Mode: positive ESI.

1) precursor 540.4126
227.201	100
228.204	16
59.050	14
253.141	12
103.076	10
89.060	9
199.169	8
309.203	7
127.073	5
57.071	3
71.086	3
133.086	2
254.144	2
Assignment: By mass alone: 103.076 C5H11O2+, 89.060 C4H9O2+, 59.050 C3H7O+. No formula scored well. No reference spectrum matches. Retention 23.9 min.

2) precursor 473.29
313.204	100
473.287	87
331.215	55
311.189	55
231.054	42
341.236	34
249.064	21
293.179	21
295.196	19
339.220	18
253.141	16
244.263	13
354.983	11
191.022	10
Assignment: No formula scored well. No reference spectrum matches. Retention 23.9 min.

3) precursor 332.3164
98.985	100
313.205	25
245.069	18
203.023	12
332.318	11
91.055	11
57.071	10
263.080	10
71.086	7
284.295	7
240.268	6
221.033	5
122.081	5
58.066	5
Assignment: By mass alone: 122.081 C4H12NO3+, 91.055 C7H7+, 71.086 C5H11+, 58.066 C3H8N+. No formula scored well. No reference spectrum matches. Retention 24.0 min.

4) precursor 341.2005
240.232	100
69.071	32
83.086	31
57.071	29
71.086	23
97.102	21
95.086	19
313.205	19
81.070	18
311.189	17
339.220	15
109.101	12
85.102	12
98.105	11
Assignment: By mass alone: 109.101 C8H13+, 97.102 C7H13+, 95.086 C7H11+, 85.102 C6H13+, 83.086 C6H11+, 81.070 C6H9+, 71.086 C5H11+, 69.071 C5H9+, 57.071 C4H9+. No formula scored well. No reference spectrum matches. Retention 23.9 min.

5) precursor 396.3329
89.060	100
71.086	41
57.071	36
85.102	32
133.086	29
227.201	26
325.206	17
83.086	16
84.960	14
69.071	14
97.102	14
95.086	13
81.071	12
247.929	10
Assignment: By mass alone: 133.086 C6H13O3+, 97.102 C7H13+, 95.086 C7H11+, 89.060 C4H9O2+, 85.102 C6H13+, 83.086 C6H11+, 81.071 C6H9+, 71.086 C5H11+, 69.071 C5H9+. Commonly read as 133.086 (polyethylene glycol unit), 89.060 (polyethylene glycol unit), though other structures fit. No formula scored well. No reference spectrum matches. Retention 24.0 min.

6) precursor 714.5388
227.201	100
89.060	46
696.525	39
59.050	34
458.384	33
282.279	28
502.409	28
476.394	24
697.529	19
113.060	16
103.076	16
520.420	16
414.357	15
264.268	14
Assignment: By mass alone: 113.060 C6H9O2+, 103.076 C5H11O2+, 89.060 C4H9O2+, 59.050 C3H7O+. Commonly read as 89.060 (polyethylene glycol unit), though other structures fit. No formula scored well. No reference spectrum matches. Retention 24.0 min.

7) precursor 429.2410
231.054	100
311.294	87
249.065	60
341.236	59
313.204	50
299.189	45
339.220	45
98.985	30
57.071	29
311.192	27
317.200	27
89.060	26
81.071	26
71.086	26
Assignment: By mass alone: 89.060 C4H9O2+, 81.071 C6H9+, 71.086 C5H11+. Commonly read as 89.060 (polyethylene glycol unit), though other structures fit. No formula scored well. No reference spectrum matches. Retention 24.0 min.

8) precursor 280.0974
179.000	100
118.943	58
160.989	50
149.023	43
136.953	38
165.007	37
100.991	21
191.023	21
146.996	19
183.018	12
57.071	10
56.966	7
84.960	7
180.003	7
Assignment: By mass alone: 57.071 C4H9+. No formula scored well. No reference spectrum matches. Retention 24.0 min.

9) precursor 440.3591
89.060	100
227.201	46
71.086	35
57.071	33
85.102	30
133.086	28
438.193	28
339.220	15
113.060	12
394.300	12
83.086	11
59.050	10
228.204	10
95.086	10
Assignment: By mass alone: 133.086 C6H13O3+, 113.060 C6H9O2+, 95.086 C7H11+, 89.060 C4H9O2+, 85.102 C6H13+, 83.086 C6H11+, 71.086 C5H11+, 59.050 C3H7O+. Commonly read as 133.086 (polyethylene glycol unit), 89.060 (polyethylene glycol unit), though other structures fit. No formula scored well. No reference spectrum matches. Retention 24.0 min.

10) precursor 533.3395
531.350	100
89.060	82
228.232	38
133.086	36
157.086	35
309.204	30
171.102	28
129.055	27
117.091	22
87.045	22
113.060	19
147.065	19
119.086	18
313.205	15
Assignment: By mass alone: 133.086 C6H13O3+, 129.055 C6H9O3+, 119.086 C9H11+, 117.091 C6H13O2+, 113.060 C6H9O2+, 89.060 C4H9O2+, 87.045 C4H7O2+. Commonly read as 133.086 (polyethylene glycol unit), 89.060 (polyethylene glycol unit), though other structures fit. No formula scored well. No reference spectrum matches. Retention 24.0 min.

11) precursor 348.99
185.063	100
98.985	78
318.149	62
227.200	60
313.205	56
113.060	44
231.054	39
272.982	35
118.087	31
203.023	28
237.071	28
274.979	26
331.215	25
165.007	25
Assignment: By mass alone: 118.087 C5H12NO2+, 113.060 C6H9O2+. No formula scored well. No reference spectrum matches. Retention 24.0 min.

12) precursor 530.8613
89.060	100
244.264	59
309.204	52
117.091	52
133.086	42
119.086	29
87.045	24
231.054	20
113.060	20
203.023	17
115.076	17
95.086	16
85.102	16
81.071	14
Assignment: By mass alone: 133.086 C6H13O3+, 119.086 C9H11+, 117.091 C6H13O2+, 115.076 C6H11O2+, 113.060 C6H9O2+, 95.086 C7H11+, 89.060 C4H9O2+, 87.045 C4H7O2+, 85.102 C6H13+, 81.071 C6H9+. Commonly read as 133.086 (polyethylene glycol unit), 89.060 (polyethylene glycol unit), though other structures fit. No formula scored well. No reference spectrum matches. Retention 24.0 min.

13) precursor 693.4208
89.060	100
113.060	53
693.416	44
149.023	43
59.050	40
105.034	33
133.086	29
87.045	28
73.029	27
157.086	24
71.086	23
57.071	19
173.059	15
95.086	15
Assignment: By mass alone: 113.060 C6H9O2+, 95.086 C7H11+, 89.060 C4H9O2+, 87.045 C4H7O2+, 73.029 C3H5O2+, 71.086 C5H11+, 59.050 C3H7O+. Commonly read as 89.060 (polyethylene glycol unit), though other structures fit. No formula scored well. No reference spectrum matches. Retention 24.0 min.

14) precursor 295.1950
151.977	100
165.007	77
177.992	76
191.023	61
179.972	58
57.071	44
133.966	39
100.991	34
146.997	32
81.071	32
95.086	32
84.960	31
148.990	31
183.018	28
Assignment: By mass alone: 95.086 C7H11+, 81.071 C6H9+. No formula scored well. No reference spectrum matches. Retention 24.0 min.

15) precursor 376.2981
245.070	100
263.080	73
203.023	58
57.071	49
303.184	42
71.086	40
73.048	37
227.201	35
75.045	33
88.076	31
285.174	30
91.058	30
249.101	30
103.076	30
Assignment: By mass alone: 103.076 C5H11O2+, 88.076 C4H10NO+, 75.045 C3H7O2+, 71.086 C5H11+, 57.071 C4H9+. No formula scored well. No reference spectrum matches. Retention 24.0 min.

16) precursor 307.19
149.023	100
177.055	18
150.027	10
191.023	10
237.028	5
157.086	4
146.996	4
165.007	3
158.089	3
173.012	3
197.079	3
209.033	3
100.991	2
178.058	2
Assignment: No formula scored well. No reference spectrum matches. Retention 24.0 min.

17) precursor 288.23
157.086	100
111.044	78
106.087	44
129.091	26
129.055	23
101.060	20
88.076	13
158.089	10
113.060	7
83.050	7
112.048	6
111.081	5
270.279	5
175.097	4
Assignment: By mass alone: 129.091 C7H13O2+, 129.055 C6H9O3+, 113.060 C6H9O2+, 111.081 C7H11O+, 106.087 C4H12NO2+, 101.060 C5H9O2+, 88.076 C4H10NO+, 83.050 C5H7O+. No formula scored well. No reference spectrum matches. Retention 24.0 min.

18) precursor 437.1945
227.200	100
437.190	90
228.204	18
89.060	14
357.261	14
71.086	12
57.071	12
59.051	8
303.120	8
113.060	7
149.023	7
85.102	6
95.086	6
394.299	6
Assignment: By mass alone: 113.060 C6H9O2+, 95.086 C7H11+, 89.060 C4H9O2+, 85.102 C6H13+, 71.086 C5H11+. No formula scored well. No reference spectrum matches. Retention 24.0 min.

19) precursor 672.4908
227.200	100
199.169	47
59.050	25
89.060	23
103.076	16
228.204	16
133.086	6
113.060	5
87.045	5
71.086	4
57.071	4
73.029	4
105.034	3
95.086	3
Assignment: By mass alone: 113.060 C6H9O2+, 103.076 C5H11O2+, 89.060 C4H9O2+, 59.050 C3H7O+. Commonly read as 89.060 (polyethylene glycol unit), though other structures fit. No formula scored well. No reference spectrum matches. Retention 24.0 min.

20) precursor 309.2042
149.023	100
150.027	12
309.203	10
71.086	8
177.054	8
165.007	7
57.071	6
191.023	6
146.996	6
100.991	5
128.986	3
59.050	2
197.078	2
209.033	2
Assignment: By mass alone: 71.086 C5H11+, 57.071 C4H9+. No formula scored well. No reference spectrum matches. Retention 24.0 min.

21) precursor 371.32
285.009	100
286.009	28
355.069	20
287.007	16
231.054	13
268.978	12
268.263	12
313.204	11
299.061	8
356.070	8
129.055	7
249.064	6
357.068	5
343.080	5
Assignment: Likely siloxane background ion. A better scan would help confirm this. Estimated probability 0.93. Retention 24.0 min.

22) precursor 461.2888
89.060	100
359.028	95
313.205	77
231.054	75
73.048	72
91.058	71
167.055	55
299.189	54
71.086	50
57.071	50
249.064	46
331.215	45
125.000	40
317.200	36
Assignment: By mass alone: 89.060 C4H9O2+, 71.086 C5H11+, 57.071 C4H9+. Commonly read as 89.060 (polyethylene glycol unit), though other structures fit. No formula scored well. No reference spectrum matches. Retention 24.0 min.

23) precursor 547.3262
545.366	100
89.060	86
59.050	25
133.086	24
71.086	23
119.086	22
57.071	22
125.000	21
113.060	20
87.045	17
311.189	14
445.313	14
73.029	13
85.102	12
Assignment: By mass alone: 133.086 C6H13O3+, 119.086 C9H11+, 113.060 C6H9O2+, 89.060 C4H9O2+, 87.045 C4H7O2+, 85.102 C6H13+, 73.029 C3H5O2+, 71.086 C5H11+, 59.050 C3H7O+. Commonly read as 133.086 (polyethylene glycol unit), 89.060 (polyethylene glycol unit), though other structures fit. No formula scored well. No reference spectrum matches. Retention 24.0 min.

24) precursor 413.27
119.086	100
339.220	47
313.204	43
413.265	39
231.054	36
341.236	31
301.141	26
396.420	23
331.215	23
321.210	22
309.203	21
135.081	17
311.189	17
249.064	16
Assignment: By mass alone: 119.086 C9H11+. No formula scored well. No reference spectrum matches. Retention 24.0 min.

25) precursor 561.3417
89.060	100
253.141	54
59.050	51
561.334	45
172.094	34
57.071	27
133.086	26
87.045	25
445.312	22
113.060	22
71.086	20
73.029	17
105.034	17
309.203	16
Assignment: By mass alone: 133.086 C6H13O3+, 113.060 C6H9O2+, 89.060 C4H9O2+, 87.045 C4H7O2+, 73.029 C3H5O2+, 71.086 C5H11+, 59.050 C3H7O+. Commonly read as 133.086 (polyethylene glycol unit), 89.060 (polyethylene glycol unit), though other structures fit. No formula scored well. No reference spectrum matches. Retention 24.0 min.

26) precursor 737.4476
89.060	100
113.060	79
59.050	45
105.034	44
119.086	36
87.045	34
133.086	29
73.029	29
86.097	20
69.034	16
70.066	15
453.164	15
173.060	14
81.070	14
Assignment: By mass alone: 133.086 C6H13O3+, 119.086 C9H11+, 113.060 C6H9O2+, 89.060 C4H9O2+, 87.045 C4H7O2+, 86.097 C5H12N+, 81.070 C6H9+, 73.029 C3H5O2+, 70.066 C4H8N+, 69.034 C4H5O+, 59.050 C3H7O+. Commonly read as 133.086 (polyethylene glycol unit), 89.060 (polyethylene glycol unit), 86.097 (leucine or isoleucine immonium), though other structures fit. No formula scored well. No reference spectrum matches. Retention 24.0 min.

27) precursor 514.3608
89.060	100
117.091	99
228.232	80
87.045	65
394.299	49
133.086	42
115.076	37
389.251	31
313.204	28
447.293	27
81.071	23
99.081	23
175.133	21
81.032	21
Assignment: By mass alone: 133.086 C6H13O3+, 117.091 C6H13O2+, 115.076 C6H11O2+, 99.081 C6H11O+, 89.060 C4H9O2+, 87.045 C4H7O2+, 81.071 C6H9+. Commonly read as 133.086 (polyethylene glycol unit), 89.060 (polyethylene glycol unit), though other structures fit. No formula scored well. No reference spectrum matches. Retention 24.0 min.

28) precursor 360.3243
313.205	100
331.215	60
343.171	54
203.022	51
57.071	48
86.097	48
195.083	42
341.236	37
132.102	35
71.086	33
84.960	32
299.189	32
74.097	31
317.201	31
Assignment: By mass alone: 86.097 C5H12N+, 74.097 C4H12N+, 71.086 C5H11+. Commonly read as 86.097 (leucine or isoleucine immonium), though other structures fit. No formula scored well. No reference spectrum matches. Retention 24.0 min.

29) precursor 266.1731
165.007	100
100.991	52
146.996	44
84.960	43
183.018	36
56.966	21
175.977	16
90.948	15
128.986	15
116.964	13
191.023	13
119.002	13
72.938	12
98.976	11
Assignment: No formula scored well. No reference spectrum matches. Retention 24.0 min.

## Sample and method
Source: Theonella swinhoei
MS platform: Q Exactive
Study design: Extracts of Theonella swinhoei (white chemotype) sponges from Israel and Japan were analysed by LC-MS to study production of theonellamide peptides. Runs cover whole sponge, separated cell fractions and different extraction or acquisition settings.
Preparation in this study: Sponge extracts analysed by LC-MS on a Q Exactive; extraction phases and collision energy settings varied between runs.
Dataset: Theonella swinhoei (white chemotype)
